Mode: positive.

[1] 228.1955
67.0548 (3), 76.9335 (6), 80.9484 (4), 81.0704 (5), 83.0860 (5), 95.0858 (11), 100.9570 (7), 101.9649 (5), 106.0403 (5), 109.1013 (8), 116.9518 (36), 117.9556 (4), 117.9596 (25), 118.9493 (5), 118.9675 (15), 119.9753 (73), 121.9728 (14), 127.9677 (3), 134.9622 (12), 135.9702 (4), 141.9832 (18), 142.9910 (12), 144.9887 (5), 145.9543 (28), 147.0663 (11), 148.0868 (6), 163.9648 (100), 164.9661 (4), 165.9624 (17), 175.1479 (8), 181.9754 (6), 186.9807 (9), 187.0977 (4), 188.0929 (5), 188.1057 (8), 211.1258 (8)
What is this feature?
Ion formula probably C13H26NO2+. Much of the strong signal is not assigned to this ion. Observed at 443 s.

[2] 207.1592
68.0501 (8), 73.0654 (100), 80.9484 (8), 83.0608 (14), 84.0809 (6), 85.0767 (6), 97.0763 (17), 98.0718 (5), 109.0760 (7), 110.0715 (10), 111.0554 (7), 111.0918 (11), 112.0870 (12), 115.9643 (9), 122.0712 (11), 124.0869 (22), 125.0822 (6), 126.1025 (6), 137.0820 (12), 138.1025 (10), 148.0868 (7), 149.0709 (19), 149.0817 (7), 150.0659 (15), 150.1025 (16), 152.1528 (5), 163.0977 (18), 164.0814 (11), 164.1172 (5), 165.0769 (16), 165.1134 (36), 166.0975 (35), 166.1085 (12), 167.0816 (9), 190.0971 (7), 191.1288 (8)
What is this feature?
Ion formula probably C10H23O4+. A better scan would help confirm this. Observed at 443 s.

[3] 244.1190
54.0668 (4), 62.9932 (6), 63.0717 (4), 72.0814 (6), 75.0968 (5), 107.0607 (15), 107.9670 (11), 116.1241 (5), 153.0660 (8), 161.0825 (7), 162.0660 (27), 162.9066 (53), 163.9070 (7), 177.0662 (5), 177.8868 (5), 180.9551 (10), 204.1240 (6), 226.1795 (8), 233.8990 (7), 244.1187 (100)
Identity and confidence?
By mass alone: 162.0660 C8H8N3O+, 161.0825 C8H9N4+, 107.0607 C6H7N2+, 72.0814 C4H10N+. No formula scored well. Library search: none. Observed at 440 s.

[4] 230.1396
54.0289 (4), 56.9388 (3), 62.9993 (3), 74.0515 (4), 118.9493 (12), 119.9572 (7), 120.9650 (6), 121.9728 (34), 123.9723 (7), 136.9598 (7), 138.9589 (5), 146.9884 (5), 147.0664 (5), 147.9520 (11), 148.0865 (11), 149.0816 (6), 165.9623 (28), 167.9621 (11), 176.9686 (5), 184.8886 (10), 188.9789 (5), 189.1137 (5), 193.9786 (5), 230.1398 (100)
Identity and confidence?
Ion formula probably C12H16N5+. Another ion of the same compound would help confirm this. Observed at 442 s.

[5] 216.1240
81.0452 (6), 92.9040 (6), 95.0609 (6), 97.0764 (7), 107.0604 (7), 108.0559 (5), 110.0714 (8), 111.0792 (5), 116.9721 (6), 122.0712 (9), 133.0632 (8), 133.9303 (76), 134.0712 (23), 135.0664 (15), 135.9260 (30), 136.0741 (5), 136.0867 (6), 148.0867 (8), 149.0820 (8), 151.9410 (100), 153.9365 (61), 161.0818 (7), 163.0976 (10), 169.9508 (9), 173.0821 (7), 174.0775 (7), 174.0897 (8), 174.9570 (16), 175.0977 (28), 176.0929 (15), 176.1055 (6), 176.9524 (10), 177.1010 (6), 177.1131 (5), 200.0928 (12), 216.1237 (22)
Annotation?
Ion formula probably C11H14N5+. A better scan would help confirm this. Much of the strong signal is not assigned to this ion. Observed at 449 s.

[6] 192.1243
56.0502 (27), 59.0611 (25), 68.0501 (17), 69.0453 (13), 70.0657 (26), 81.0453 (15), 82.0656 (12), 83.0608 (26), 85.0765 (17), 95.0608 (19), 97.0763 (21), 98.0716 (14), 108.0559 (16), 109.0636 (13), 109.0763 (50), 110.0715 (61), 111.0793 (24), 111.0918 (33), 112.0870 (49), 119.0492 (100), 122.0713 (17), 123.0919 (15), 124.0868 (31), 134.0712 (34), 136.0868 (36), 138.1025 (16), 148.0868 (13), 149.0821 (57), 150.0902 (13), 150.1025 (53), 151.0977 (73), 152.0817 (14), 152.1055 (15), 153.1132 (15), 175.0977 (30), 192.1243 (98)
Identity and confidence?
Ion formula probably C9H14N5+. (p = 0.88). Observed at 447 s.
Peak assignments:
  192.1243 C9H14N5+ precursor
  175.0977 C9H11N4+ loss of NH3
  153.1132 C7H13N4+ loss of C2HN
  152.1055 C7H12N4+•
  151.0977 C7H11N4+ loss of C2H3N
  150.1025 C8H12N3+ loss of CH2N2
  150.0902 C7H10N4+•
  149.0821 C7H9N4+ loss of C2H5N
  148.0868 C8H10N3+ loss of CH4N2
  138.1025 C7H12N3+ loss of C2H2N2
  136.0868 C7H10N3+ loss of C2H4N2
  134.0712 C7H8N3+ loss of C2H6N2
  124.0868 C6H10N3+ loss of C3H4N2
  123.0919 C7H11N2+ loss of C2H3N3
  122.0713 C6H8N3+ loss of C3H6N2
  112.0870 C5H10N3+ loss of C4H4N2
  111.0918 C6H11N2+ loss of C3H3N3
  110.0715 C5H8N3+ loss of C4H6N2
  109.0763 C6H9N2+ loss of C3H5N3
  109.0636 C5H7N3+•
  108.0559 C5H6N3+ loss of C4H8N2
  98.0716 C4H8N3+ loss of C5H6N2
  97.0763 C5H9N2+ loss of C4H5N3
  95.0608 C5H7N2+ loss of C4H7N3
  85.0765 C4H9N2+ loss of C5H5N3
  83.0608 C4H7N2+ loss of C5H7N3
  82.0656 C5H8N+ loss of C4H6N4
  81.0453 C4H5N2+ loss of C5H9N3
  70.0657 C4H8N+ loss of C5H6N4
  69.0453 C3H5N2+ loss of C6H9N3
  68.0501 C4H6N+ loss of C5H8N4
  59.0611 C2H7N2+ loss of C7H7N3
  56.0502 C3H6N+ loss of C6H8N4

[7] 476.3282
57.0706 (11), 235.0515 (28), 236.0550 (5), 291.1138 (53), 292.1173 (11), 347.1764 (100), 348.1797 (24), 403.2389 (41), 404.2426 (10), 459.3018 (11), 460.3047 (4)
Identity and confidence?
Ion formula probably C28H47NO3P+. Observed at 449 s.

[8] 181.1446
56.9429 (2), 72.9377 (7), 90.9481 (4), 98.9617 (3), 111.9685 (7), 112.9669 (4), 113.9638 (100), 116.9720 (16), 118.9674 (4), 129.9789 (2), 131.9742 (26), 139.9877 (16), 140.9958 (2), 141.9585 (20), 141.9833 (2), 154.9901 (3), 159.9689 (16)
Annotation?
Ion formula probably C9H17N4+. The call may need more than this one scan. Much of the strong signal is not assigned to this ion. Observed at 440 s.

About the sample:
Mass spectrometer: Q Exactive
This injection: run type: blank
Dataset: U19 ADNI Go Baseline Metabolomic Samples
